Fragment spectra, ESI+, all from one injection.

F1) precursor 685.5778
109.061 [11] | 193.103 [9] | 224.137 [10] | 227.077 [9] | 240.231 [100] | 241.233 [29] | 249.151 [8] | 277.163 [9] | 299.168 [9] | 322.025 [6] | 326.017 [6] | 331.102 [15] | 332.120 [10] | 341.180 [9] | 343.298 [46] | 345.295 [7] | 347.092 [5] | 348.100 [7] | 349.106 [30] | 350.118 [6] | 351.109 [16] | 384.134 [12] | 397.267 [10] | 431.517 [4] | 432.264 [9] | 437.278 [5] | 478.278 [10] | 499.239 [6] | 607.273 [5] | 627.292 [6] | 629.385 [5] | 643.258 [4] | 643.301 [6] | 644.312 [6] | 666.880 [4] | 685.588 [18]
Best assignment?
[2M+H]+ of C19H38N2O3; a weak lead is Lauramidopropyl betaine, CCCCCCCCCCCC(=O)NCCC[N+](C)(C)CC(=O)[O-] or something close to it. This ion alone may not settle the call. RT 282 s.
Peak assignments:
- 109.061 = C2H9N2O3+
- 224.137 = C11H18N3O2+
- 227.077 = C8H11N4O4+
- 277.163 = C13H25O6+
- 685.588 = C38H77N4O6+ precursor

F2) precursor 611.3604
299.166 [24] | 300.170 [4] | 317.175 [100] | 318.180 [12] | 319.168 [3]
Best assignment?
Tentative composition C28H60NaO8S2+. RT 284 s.

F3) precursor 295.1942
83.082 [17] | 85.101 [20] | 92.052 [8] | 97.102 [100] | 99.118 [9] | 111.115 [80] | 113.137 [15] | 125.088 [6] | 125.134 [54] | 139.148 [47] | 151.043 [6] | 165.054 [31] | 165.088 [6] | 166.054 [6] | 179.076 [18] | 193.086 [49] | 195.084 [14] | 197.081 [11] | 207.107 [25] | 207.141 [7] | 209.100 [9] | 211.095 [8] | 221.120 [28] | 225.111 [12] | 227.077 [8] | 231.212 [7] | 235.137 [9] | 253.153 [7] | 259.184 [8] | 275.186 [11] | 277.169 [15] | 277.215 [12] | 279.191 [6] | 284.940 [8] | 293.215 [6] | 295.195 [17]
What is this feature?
Tentative composition C14H31O4S+. A better scan would help confirm this. RT 285 s.

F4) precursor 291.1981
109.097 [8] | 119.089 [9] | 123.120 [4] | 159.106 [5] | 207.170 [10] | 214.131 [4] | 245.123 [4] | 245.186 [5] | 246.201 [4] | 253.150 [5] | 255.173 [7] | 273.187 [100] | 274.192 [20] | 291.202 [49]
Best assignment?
C15H31O3S+; most likely C15H30O3S as [M+H]+. No structure assigned. A better scan would help confirm this. RT 285 s.
Peak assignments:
- 119.089 = C6H15S+
- 273.187 = C15H29O2S+
- 291.202 = C15H31O3S+ precursor

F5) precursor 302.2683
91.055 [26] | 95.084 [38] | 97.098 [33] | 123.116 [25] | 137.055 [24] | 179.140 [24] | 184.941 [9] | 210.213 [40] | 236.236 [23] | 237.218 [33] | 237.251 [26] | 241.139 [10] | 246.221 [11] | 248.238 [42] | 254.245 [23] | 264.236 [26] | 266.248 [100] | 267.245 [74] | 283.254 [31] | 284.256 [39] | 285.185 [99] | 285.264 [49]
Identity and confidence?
Composition C17H36NO3+; not identified further. Some main peaks are unassigned, so the spectrum may be mixed. RT 286 s.

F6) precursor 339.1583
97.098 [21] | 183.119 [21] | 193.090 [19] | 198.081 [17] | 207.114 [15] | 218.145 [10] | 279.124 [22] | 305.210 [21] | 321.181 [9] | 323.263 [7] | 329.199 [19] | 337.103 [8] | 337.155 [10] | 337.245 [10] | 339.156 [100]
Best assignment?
Tentative composition C19H24NaO4+. This ion alone may not settle the call. RT 288 s.

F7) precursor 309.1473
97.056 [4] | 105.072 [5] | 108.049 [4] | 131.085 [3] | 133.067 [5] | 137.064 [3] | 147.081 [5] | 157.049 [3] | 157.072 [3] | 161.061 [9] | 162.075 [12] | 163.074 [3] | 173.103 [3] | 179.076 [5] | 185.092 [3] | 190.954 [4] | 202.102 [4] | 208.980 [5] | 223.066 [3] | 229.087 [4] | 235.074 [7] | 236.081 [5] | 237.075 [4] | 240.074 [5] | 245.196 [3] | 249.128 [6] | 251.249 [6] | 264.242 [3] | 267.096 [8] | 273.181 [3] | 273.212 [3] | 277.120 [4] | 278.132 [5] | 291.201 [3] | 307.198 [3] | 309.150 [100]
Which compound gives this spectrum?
Tentative composition C20H21O3+. RT 289 s.

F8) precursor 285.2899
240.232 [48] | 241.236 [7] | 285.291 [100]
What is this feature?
Likely N-[3-(Dimethylamino)propyl]dodecanamide, CCCCCCCCCCCC(=O)NCCCN(C)C or a close isomer (C17H36N2O, [M+H]+). Class: Fatty Acyls. RT 293 s.
Peak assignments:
- 240.232 = C15H30NO+
- 285.291 = C17H37N2O+ precursor
Chance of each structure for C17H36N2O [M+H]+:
- N-[3-(Dimethylamino)propyl]dodecanamide, CCCCCCCCCCCC(=O)NCCCN(C)C: 90%
- other: 10%

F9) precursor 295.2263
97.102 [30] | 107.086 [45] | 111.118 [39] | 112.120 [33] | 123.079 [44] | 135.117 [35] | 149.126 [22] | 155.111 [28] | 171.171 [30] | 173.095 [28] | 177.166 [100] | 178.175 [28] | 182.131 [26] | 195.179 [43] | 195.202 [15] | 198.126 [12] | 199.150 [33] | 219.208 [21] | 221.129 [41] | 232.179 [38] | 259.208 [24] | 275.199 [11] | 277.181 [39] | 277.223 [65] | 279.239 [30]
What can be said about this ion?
C18H31O3+; most likely C18H30O3 as [M+H]+. No structure assigned. Some main peaks are unassigned, so the spectrum may be mixed. RT 293 s.

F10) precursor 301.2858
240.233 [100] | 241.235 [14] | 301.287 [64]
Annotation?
Likely lauramidopropyl dimethylamine oxide, CCCCCCCCCCCC(=O)NCCC[N+](C)(C)[O-] or a close isomer (C17H36N2O2, [M+H]+). Class: Fatty Acyls. RT 294 s.
Peak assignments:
- 240.233 = C15H30NO+
- 301.287 = C17H37N2O2+ precursor
Chance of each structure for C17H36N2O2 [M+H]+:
- lauramidopropyl dimethylamine oxide, CCCCCCCCCCCC(=O)NCCC[N+](C)(C)[O-]: 76%
- other: 24%

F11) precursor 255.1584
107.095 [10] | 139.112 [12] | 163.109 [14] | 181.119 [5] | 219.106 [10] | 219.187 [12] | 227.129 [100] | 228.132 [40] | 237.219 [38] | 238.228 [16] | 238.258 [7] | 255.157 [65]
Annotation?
Tentative composition C12H24NaO4+. A better scan would help confirm this. RT 296 s.

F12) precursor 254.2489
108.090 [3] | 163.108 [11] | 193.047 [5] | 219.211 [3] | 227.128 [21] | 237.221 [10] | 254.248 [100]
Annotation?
Composition C16H32NO+; not identified further. A better scan would help confirm this. RT 297 s.

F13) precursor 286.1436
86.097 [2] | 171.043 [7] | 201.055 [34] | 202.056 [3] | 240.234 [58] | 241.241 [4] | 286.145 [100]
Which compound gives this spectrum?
Composition C17H20NO3+; not identified further. RT 299 s.

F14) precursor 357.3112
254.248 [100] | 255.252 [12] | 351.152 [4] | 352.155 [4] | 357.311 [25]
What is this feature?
C20H41N2O3+; most likely C20H40N2O3 as [M+H]+. No structure assigned. A better scan would help confirm this. RT 299 s.
Peak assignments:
- 254.248 = C16H32NO+
- 357.311 = C20H41N2O3+ precursor
Chance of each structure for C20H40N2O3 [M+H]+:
- carboxymethyl-dimethyl-[3-(tridecanoylamino)propyl]azanium, CCCCCCCCCCCCC(=O)NCCC[N+](C)(C)CC(=O)[O-]: 30%
- carboxymethyl-[4-(dodecylamino)-4-oxobutyl]-dimethylazanium, CCCCCCCCCCCCNC(=O)CCC[N+](C)(C)CC(=O)[O-]: 4%
- other: 66%

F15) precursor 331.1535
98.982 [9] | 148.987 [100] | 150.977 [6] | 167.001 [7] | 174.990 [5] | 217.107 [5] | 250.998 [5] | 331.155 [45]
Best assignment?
Tentative composition C14H28NaO5S+. A better scan would help confirm this. RT 302 s.
Peak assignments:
- 148.987 = C2H6NaO4S+
- 167.001 = C4H7O5S+
- 217.107 = C10H17O5+
- 331.155 = C14H28NaO5S+ precursor
Chance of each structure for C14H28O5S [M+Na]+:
- 2-dodecanoyloxyethanesulfonic acid, CCCCCCCCCCCC(=O)OCCS(=O)(=O)O: 29%
- other: 71%

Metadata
Sample origin: Homo sapiens
Instrument: maXis
Study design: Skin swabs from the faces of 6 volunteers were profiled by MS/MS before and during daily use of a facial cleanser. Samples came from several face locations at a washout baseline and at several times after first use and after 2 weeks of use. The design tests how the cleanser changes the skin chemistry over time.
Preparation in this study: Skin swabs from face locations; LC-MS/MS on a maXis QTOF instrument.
This injection: material: facial skin swab; time: day 14, 24 hours after use; treatment: Colgate facial cleanser
Study: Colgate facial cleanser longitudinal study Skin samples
